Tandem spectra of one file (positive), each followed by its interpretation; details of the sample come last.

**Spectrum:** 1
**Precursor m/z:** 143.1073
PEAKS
* 97.0565 68
* 97.0988 117
* 107.0910 249
* 125.0963 627 C8H13O+
* 126.1236 54
* 137.0229 78
* 143.1075 1000 C8H15O2+ precursor
Ion C8H15O2+, likely [M+H]+ of C8H14O2; structure open. A better scan would help confirm this. Estimated probability 0.90. Eluted at 1.3 min.
Candidates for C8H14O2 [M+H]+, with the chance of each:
gamma-Octanolactone, CCCCC1CCC(=O)O1: 0.19
CCCC1CCCC(=O)O1: 0.07
not listed: 0.74

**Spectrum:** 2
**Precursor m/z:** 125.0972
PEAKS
* 84.9555 183
* 91.0550 135 C7H7+
* 107.0849 154 C8H11+
* 125.0967 1000 C8H13O+ precursor
Tentative composition C8H13O+. A better scan would help confirm this. Estimated probability 0.77. Eluted at 1.4 min.
Candidates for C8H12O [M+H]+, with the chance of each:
1-(3-methylcyclopent-2-en-1-yl)ethanone, CC(=O)C1C=C(C)CC1: 0.06
CC(=O)C1=C(C)CCC1: 0.06
1-(3-methylcyclopent-3-en-1-yl)ethanone, CC(=O)C1CC=C(C)C1: 0.06
not listed: 0.82

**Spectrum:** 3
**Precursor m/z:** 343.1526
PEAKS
* 95.0840 33
* 97.0262 35
* 105.0329 209 C7H5O+
* 163.0233 24
* 163.0746 1000 C10H11O2+
* 164.0796 201
* 183.0300 38
* 183.0993 826
* 184.1034 58
* 199.0629 34
* 233.0798 22
* 239.0069 22
* 247.0480 30
* 267.0438 24
* 313.1031 24
* 322.1996 28
Tentatively Di(propylene glycol) dibenzoate, CC(COCC(C)OC(=O)c1ccccc1)OC(=O)c1ccccc1 or a related isomer (C20H22O5, [M+H]+). Estimated probability 0.61. Eluted at 1.4 min.
Candidates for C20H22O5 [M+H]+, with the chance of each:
Di(propylene glycol) dibenzoate, CC(COCC(C)OC(=O)c1ccccc1)OC(=O)c1ccccc1: 0.31
2-(2-benzoyloxypropoxy)propyl benzoate, CC(COC(=O)c1ccccc1)OCC(C)OC(=O)c1ccccc1: 0.20
3-(3-benzoyloxypropoxy)propyl benzoate, O=C(OCCCOCCCOC(=O)c1ccccc1)c1ccccc1: 0.10
3-(2-benzoyloxypropoxy)propyl benzoate, CC(COCCCOC(=O)c1ccccc1)OC(=O)c1ccccc1: 0.04
not listed: 0.35

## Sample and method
Source: Homo sapiens
Mass spectrometer: maXis
Clinical group: deceased
Material: skin swab
Extract: 80% methanol
Method: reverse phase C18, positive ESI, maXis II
Treatment: decomposition of donor body outdoors
Data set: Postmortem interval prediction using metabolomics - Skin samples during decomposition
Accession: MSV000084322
